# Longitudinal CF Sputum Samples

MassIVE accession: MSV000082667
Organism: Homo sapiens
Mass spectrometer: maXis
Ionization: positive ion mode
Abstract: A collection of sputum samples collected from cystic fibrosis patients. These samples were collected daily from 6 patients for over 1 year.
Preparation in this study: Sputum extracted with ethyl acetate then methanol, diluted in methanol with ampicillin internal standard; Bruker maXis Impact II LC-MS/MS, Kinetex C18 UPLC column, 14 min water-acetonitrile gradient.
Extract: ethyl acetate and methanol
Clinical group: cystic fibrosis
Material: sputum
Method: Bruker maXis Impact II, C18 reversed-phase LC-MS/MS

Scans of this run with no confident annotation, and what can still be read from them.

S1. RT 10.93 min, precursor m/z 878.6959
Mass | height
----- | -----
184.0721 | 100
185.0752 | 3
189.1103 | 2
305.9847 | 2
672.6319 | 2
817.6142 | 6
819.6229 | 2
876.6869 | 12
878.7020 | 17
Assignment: C52H97NO7P+; most likely C52H96NO7P as [M+H]+. No structure assigned.

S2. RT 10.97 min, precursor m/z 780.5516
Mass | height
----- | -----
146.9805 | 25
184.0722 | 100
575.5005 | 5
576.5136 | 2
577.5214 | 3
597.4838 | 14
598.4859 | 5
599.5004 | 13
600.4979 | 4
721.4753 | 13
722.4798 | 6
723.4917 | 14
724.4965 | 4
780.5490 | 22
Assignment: Precursor loses C3H9N to 721.4753. Tentative composition C42H80NNaO8P+.

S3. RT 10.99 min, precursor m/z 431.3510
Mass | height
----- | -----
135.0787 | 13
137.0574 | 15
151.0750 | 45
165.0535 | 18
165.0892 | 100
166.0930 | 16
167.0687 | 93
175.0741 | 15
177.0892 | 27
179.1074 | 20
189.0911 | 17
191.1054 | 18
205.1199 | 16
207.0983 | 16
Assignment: Tentative composition C28H47O3+.
Chance of each structure for C28H46O3 [M+H]+: CC1=C(C)C2=C(CCC(C)(CCCC(C)CCCC(C)CCCC(C)C)O2)C(=O)C1=O, p=0.11; CC(=CCC1=C(O)C(C)=C(C)C(=O)C1=O)CCCC(C)CCCC(C)CCCC(C)C, p=0.06; Cc1c(O)cc2c(c1C)OC(C)(CCCC(C)CCCC(C)CCCC(C)C)CC2=O, p=0.05; Cc1c(O)cc2c(c1C=O)OC(C)(CCCC(C)CCCC(C)CCCC(C)C)CC2, p=0.03; other, p=0.75

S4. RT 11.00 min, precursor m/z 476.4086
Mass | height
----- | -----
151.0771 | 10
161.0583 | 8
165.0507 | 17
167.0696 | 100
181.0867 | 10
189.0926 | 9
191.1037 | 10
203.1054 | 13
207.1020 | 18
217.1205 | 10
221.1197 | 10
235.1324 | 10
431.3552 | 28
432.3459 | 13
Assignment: Tentative composition C30H54NO3+. A better scan would help confirm this.

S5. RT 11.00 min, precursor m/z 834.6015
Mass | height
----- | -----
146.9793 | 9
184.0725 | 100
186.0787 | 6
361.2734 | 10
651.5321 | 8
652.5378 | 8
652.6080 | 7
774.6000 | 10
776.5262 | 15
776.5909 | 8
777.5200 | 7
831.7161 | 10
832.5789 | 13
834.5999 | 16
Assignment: C48H85NO8P+; most likely C48H84NO8P as [M+H]+. No structure assigned.

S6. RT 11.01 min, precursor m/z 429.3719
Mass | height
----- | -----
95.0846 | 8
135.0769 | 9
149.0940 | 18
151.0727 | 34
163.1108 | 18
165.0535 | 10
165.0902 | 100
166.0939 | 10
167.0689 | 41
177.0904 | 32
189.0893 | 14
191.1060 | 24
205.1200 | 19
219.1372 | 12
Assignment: Tentative composition C29H49O2+.
Chance of each structure: Cc1c(C)c2c(c(C)c1O)C=CC(C)(CCCC(C)CCCC(C)CCCC(C)C)O2 as [M+H]+, p=0.30; Tocopherylquinone, CC1=C(C)C(=O)C(CCC(C)(O)CCCC(C)CCCC(C)CCCC(C)C)=C(C)C1=O as [M+H-H2O]+, p=0.07; other, p=0.63

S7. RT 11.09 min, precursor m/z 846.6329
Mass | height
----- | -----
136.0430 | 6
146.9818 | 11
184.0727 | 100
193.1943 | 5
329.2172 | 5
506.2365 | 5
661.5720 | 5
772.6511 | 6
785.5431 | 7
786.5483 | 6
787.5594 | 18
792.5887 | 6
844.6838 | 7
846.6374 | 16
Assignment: Probably PC O-42:7, C50H88NO7P, as [M+H]+. A better scan would help confirm this.

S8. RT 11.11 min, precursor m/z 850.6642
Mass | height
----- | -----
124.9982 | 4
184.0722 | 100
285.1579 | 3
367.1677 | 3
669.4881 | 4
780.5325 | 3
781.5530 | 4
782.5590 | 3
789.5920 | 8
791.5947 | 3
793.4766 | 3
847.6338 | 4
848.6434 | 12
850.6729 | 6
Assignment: C50H93NO7P+; most likely C50H92NO7P as [M+H]+. No structure assigned. Likely class: Glycerophospholipids.

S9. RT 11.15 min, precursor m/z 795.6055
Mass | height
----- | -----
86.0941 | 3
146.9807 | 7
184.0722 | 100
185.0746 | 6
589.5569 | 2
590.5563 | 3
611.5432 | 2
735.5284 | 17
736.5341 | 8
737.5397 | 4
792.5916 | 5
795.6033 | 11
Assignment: [M+H]+ of PC O-38:5, C46H84NO7P. What was isolated is the M+1 isotope of that ion.

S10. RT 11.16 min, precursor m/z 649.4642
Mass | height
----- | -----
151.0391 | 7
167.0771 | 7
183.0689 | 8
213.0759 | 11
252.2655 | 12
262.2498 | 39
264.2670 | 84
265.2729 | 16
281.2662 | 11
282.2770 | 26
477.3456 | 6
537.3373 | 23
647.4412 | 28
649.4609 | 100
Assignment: Tentative composition C38H65O8+. A better scan would help confirm this. Some main peaks are unassigned, so the spectrum may be mixed.

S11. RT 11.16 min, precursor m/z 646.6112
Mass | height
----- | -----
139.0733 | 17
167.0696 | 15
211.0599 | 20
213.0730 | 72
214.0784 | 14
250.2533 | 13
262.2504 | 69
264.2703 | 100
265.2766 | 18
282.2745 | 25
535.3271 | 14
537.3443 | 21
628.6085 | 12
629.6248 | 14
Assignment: Ion formula C42H80NO3+; adduct and structure open.

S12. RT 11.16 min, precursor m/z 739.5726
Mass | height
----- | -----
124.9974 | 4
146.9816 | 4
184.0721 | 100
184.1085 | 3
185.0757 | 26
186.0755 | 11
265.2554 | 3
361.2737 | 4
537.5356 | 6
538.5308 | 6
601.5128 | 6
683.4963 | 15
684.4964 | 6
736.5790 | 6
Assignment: Tentative composition C40H81N2NaO6P+.

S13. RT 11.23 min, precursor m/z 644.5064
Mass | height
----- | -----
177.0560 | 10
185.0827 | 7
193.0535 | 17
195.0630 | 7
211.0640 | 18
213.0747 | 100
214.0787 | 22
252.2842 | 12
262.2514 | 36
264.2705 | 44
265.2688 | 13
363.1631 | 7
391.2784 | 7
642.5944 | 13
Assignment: Probably HexCer 30:1;O2, C36H69NO8, as [M+H]+.

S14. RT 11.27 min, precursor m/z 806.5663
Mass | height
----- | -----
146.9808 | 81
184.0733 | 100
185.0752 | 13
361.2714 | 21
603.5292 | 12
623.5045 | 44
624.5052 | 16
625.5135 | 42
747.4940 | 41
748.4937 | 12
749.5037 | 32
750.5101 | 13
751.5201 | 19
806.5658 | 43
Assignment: C46H81NO8P+; most likely C46H80NO8P as [M+H]+. No structure assigned.

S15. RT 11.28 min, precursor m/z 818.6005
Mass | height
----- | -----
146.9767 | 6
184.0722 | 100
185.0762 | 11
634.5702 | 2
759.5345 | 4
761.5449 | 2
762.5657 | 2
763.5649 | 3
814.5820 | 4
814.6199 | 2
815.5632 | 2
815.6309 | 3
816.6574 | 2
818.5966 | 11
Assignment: Probably PC O-40:7, C48H84NO7P, as [M+H]+.

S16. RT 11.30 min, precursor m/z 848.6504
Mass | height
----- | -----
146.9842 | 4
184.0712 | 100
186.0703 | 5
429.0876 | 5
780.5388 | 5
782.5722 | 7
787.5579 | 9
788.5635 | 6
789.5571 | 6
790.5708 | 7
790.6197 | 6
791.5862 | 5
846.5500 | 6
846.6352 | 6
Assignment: C50H91NO7P+; most likely C50H90NO7P as [M+H]+. No structure assigned.

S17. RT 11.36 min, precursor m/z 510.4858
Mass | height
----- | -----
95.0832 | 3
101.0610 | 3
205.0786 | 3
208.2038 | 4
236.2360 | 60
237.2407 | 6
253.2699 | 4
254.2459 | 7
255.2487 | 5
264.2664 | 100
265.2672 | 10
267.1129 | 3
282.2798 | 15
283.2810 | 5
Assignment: Tentatively the lipid Cer 32:1;O2 (C32H63NO3, [M+H]+). A better scan would help confirm this.

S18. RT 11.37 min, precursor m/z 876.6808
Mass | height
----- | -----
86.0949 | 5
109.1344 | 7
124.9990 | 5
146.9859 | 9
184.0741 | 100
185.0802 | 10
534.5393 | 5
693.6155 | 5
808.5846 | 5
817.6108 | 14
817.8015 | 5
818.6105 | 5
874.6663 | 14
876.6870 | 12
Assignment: C52H95NO7P+; most likely C52H94NO7P as [M+H]+. No structure assigned.

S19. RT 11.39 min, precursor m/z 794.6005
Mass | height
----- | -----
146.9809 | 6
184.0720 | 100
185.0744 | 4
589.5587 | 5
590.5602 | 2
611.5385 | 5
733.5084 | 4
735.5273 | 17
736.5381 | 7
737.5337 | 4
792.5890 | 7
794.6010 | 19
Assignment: Probably PC O-38:5, C46H84NO7P, as [M+H]+. A better scan would help confirm this.

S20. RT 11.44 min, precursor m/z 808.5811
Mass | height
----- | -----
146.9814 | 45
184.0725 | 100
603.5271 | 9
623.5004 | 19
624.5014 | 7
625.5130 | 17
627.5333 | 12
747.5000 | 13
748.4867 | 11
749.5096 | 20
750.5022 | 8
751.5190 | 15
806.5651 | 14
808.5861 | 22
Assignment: C46H83NO8P+; most likely C46H82NO8P as [M+H]+. No structure assigned. A better scan would help confirm this.

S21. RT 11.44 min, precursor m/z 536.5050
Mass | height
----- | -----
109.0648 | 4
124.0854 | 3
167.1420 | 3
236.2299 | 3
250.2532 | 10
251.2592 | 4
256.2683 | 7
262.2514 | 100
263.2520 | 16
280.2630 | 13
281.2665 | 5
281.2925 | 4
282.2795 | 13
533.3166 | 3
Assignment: Tentatively the lipid Cer 34:2;O2 (C34H65NO3, [M+H]+). A better scan would help confirm this.

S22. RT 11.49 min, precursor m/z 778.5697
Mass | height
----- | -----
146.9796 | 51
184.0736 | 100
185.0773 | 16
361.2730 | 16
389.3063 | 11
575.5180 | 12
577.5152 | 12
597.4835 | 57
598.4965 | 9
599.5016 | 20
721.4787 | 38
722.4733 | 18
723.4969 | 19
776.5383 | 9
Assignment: Tentative composition C45H81NO7P+. A better scan would help confirm this.

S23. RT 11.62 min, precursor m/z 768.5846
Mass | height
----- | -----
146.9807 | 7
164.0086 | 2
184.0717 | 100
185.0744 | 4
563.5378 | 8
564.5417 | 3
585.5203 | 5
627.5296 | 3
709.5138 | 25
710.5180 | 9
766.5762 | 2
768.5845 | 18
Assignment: Tentative composition C44H83NO7P+. A better scan would help confirm this.

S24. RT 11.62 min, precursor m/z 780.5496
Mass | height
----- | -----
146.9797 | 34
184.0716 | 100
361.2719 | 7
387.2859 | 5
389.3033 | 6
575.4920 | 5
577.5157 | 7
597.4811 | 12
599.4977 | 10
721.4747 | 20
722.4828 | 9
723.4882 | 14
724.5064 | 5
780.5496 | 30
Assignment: Precursor loses C3H9N to 721.4747. Tentative composition C42H80NNaO8P+. Likely class: Glycerophospholipids.

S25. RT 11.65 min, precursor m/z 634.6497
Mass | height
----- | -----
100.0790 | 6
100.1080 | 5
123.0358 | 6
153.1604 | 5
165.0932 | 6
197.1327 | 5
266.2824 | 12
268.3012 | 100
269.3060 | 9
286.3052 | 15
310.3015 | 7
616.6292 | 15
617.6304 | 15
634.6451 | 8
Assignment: C42H84NO2+; most likely C42H83NO2 as [M+H]+. No structure assigned.

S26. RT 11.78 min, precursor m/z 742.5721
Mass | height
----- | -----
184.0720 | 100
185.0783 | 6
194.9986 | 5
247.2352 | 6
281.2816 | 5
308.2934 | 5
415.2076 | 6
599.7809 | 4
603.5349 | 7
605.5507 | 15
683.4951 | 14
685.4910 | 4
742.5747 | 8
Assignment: Precursor loses C3H9N to 683.4951. Probably PC O-34:3, C42H80NO7P, as [M+H]+.

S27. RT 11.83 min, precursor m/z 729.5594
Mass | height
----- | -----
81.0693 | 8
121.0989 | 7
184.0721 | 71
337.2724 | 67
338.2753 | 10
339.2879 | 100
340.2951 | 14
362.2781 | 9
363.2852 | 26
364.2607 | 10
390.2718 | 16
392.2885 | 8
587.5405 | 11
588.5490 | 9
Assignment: Tentatively the lipid PE O-36:3 (C41H78NO7P, [M+H]+). What was isolated is the M+1 isotope of that ion.

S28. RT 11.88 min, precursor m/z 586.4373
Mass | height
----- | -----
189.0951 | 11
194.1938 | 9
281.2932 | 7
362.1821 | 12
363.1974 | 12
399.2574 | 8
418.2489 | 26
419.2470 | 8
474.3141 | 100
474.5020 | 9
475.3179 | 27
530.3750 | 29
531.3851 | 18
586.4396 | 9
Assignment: Tentative composition C36H61NO3P+. A better scan would help confirm this.

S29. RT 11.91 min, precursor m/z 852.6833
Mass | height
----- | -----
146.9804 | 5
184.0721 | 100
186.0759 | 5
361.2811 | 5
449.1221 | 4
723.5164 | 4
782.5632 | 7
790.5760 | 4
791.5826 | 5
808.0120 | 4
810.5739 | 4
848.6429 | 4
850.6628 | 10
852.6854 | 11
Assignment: Tentatively the lipid PC O-42:4 (C50H94NO7P, [M+H]+).
